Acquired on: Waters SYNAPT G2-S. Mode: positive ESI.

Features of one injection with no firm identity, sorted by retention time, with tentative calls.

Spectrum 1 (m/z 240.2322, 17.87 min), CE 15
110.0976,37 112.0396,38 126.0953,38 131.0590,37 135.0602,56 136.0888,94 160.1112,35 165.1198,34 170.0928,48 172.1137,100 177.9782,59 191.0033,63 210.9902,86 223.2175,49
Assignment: Formula: undetermined. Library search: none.

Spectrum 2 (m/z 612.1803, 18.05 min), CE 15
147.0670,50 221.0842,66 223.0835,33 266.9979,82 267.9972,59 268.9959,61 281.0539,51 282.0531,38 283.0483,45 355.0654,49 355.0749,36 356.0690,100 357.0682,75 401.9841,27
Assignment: Likely siloxane background ion. This scan alone may not settle the call. Estimated probability 0.93.

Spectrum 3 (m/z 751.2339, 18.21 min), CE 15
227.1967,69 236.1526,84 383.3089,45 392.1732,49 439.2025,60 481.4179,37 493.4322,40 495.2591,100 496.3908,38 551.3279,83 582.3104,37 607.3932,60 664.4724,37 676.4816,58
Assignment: Formula: undetermined. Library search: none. The spectrum may be mixed.

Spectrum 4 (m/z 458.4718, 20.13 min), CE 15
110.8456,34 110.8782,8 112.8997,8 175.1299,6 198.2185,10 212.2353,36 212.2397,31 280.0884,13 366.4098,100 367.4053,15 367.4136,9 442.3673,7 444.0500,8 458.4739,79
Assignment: Likely formula C32H60N ([M]+, ion C32H60N+).

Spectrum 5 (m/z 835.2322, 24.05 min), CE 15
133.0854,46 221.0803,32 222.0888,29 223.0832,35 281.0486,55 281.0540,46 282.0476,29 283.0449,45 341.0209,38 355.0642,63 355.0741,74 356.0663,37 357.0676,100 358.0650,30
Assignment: Likely siloxane background ion. Estimated probability 0.95. The spectrum may be mixed.
